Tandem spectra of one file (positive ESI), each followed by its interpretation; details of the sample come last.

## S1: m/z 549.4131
[57.070,269] [C4H9+] [59.050,89] [C3H7O+] [64.978,83] [71.086,94] [C5H11+] [81.070,82] [C6H9+] [87.044,320] [C4H7O2+] [95.085,102] [C7H11+] [103.045,54] [127.112,101] [C8H15O+] [155.143,74] [C10H19O+] [355.284,92] [356.285,99] [377.266,264] [C21H38NaO4+] [549.411,1000] [C31H58NaO6+ precursor]
Assignment: Ion C31H58NaO6+, likely [M+Na]+ of C31H58O6; structure open. Class: Glycerolipids. This scan alone may not settle the call. Eluted at 6.6 min.

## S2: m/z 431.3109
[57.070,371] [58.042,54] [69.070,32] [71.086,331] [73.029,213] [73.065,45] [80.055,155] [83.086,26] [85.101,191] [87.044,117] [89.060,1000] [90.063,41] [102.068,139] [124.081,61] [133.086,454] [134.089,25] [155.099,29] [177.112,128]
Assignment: Small ions: 89.060 C4H9O2+, 87.044 C4H7O2+, 85.101 C6H13+, 73.029 C3H5O2+, 71.086 C5H11+, 57.070 C4H9+. Commonly read as 89.060 (polyethylene glycol unit), though other structures fit. Formula candidates: C22H43N2O6+ 0.33. Eluted at 4.6 min.

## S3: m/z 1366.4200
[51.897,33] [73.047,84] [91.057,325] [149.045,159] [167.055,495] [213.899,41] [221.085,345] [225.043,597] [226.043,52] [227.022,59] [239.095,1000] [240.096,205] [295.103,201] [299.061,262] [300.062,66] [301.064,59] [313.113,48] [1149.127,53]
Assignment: Reads as siloxane background ion. Eluted at 7.6 min.

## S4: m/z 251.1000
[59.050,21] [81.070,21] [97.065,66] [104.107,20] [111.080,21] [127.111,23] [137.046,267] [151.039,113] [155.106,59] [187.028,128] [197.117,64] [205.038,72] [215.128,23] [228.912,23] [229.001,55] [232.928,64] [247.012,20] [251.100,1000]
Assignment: Small ions: 104.107 C5H14NO+, 81.070 C6H9+, 59.050 C3H7O+. Eluted at 0.7 min.

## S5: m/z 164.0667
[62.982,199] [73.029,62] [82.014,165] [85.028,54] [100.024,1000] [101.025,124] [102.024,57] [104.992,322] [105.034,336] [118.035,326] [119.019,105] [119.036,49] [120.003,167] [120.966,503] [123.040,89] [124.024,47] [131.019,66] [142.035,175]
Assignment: Mass differences fit C3H9N to 104.992. Small ions: 85.028 C4H5O2+, 73.029 C3H5O2+. Eluted at 0.2 min.

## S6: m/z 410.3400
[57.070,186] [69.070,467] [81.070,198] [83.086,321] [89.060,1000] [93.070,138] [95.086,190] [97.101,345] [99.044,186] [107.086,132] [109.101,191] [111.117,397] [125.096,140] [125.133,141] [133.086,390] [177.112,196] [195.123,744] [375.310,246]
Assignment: Small ions: 125.133 C9H17+, 111.117 C8H15+, 109.101 C8H13+, 107.086 C8H11+, 97.101 C7H13+, 95.086 C7H11+, 93.070 C7H9+, 89.060 C4H9O2+, 83.086 C6H11+, 81.070 C6H9+, 69.070 C5H9+, 57.070 C4H9+. Commonly read as 89.060 (polyethylene glycol unit), though other structures fit. Eluted at 3.6 min.

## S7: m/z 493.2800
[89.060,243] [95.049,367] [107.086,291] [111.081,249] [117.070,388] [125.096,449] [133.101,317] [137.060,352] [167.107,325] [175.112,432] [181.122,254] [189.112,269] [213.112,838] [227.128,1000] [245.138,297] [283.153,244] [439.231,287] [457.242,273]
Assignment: Small ions: 133.101 C10H13+, 117.070 C9H9+, 107.086 C8H11+, 89.060 C4H9O2+. Commonly read as 89.060 (polyethylene glycol unit), though other structures fit. Formula candidates: C27H41O8+ 0.45. Eluted at 3.0 min.

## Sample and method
Sample origin: Homo sapiens
Mass spectrometer: Q Exactive
This injection: material: oral cavity swab; extract: ethanol-water (9:1); time: day 5; method: C18 reverse phase, positive ESI, Q Exactive
MassIVE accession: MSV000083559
